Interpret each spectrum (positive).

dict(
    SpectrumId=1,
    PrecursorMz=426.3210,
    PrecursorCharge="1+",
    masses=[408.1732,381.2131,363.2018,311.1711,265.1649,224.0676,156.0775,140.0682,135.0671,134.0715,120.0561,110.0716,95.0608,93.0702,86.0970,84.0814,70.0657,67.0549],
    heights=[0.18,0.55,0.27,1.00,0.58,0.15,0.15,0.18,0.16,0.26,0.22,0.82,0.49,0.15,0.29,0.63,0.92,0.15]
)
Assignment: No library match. No formula scored well. Fragments with one fitting formula: 95.0608 C5H7N2+, 93.0702 C7H9+, 86.0970 C5H12N+, 84.0814 C5H10N+, 70.0657 C4H8N+, 67.0549 C5H7+. Often a marker: 84.0814 (lysine or pipecolate immonium), 70.0657 (proline immonium); isomers are possible. RT 3.0 min.

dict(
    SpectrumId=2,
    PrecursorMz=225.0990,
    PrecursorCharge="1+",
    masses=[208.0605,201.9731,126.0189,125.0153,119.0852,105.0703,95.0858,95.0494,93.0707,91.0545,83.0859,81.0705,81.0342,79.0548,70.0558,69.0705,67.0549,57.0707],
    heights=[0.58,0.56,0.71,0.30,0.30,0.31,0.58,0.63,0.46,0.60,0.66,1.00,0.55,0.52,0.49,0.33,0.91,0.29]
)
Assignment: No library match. Ranked ion formulas (unconfirmed): C9H13N4O3+ (86% of fragment height). Fragments with one fitting formula: 126.0189 C5H4NO3+, 105.0703 C8H9+, 95.0858 C7H11+, 93.0707 C7H9+, 91.0545 C7H7+, 83.0859 C6H11+, 81.0705 C6H9+, 79.0548 C6H7+, 69.0705 C5H9+, 67.0549 C5H7+, 57.0707 C4H9+. Often a marker: 91.0545 (benzyl or tropylium); isomers are possible. RT 3.0 min.

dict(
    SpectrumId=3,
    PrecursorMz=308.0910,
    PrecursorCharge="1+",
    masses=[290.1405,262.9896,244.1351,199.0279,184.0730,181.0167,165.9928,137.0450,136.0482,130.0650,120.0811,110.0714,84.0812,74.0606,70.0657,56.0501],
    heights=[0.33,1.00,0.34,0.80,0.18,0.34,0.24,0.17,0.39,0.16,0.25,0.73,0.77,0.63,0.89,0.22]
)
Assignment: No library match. No formula scored well. Fragments with one fitting formula: 120.0811 C8H10N+, 84.0812 C5H10N+, 74.0606 C3H8NO+, 70.0657 C4H8N+, 56.0501 C3H6N+. Often a marker: 120.0811 (phenylalanine immonium), 84.0812 (lysine or pipecolate immonium), 70.0657 (proline immonium); isomers are possible. RT 3.0 min.

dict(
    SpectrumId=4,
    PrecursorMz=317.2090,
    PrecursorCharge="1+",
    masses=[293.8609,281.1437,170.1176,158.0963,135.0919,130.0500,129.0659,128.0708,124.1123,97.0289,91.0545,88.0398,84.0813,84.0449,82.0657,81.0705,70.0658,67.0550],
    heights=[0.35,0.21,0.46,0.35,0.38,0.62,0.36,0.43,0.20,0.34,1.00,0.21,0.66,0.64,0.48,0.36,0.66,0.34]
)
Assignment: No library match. No formula scored well. Fragments with one fitting formula: 130.0500 C5H8NO3+, 124.1123 C8H14N+, 91.0545 C7H7+, 88.0398 C3H6NO2+, 84.0813 C5H10N+, 84.0449 C4H6NO+, 82.0657 C5H8N+, 81.0705 C6H9+, 70.0658 C4H8N+, 67.0550 C5H7+. Often a marker: 91.0545 (benzyl or tropylium), 84.0813 (lysine or pipecolate immonium), 84.0449 (glutamate or glutamine fragment); isomers are possible. RT 3.0 min.

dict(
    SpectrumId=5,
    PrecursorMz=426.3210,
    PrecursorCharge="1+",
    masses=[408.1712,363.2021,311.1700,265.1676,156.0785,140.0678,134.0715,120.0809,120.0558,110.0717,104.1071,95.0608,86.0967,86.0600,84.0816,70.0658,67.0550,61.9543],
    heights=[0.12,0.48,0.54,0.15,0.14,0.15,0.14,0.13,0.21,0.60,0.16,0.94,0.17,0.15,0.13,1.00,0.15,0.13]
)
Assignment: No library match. No formula scored well. Fragments with one fitting formula: 120.0809 C8H10N+, 104.1071 C5H14NO+, 95.0608 C5H7N2+, 86.0967 C5H12N+, 86.0600 C4H8NO+, 84.0816 C5H10N+, 70.0658 C4H8N+, 67.0550 C5H7+. Often a marker: 104.1071 (choline), 86.0967 (leucine or isoleucine immonium), 70.0658 (proline immonium); isomers are possible. RT 3.0 min.

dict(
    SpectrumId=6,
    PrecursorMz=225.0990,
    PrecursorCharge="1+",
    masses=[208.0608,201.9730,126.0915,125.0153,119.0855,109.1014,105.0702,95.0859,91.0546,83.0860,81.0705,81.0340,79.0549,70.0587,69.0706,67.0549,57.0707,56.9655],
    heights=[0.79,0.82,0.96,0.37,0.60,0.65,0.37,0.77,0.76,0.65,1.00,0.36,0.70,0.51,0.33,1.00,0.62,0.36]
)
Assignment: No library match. Ranked ion formulas (unconfirmed): C9H13N4O3+ (78% of fragment height). Fragments with one fitting formula: 109.1014 C8H13+, 105.0702 C8H9+, 95.0859 C7H11+, 91.0546 C7H7+, 83.0860 C6H11+, 81.0705 C6H9+, 79.0549 C6H7+, 69.0706 C5H9+, 67.0549 C5H7+, 57.0707 C4H9+. Often a marker: 91.0546 (benzyl or tropylium); isomers are possible. RT 3.1 min.

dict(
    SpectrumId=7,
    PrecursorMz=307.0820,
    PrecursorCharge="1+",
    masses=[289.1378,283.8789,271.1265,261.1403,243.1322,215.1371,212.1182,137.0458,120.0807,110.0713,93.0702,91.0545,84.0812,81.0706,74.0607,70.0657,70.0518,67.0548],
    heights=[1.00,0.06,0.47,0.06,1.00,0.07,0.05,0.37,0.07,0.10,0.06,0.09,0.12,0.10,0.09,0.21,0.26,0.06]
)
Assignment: Tentative composition C16H11N4O3+. This spectrum alone may not be enough to confirm it. RT 3.1 min.

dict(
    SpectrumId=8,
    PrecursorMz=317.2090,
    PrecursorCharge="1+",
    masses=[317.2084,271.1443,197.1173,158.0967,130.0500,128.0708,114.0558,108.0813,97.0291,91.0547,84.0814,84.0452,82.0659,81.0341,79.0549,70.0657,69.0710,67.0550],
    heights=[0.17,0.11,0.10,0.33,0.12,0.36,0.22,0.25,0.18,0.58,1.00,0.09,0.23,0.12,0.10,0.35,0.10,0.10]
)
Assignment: Tentative composition C15H29N2O5+. (p = 0.64). RT 3.1 min.
Annotated peaks: 67.0550: C5H7+; 69.0710: C5H9+; 70.0657: C4H8N+; 79.0549: C6H7+; 81.0341: C5H5O+; 82.0659: C5H8N+; 84.0452: C4H6NO+; 84.0814: C5H10N+; 91.0547: C7H7+; 97.0291: C5H5O2+; 108.0813: C7H10N+; 114.0558: C5H8NO2+; 128.0708: C6H10NO2+; 130.0500: C5H8NO3+; 158.0967: C11H12N+; 197.1173: C11H17O3+; 317.2084: precursor

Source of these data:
Source: Papio
Instrument: Q Exactive
Preparation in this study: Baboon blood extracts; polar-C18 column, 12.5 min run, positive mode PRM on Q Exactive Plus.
Run details: material: blood; method: polar-C18, positive PRM, Q Exactive Plus
Project: Massive UTEP BB Pos PRM 04192019
Accession: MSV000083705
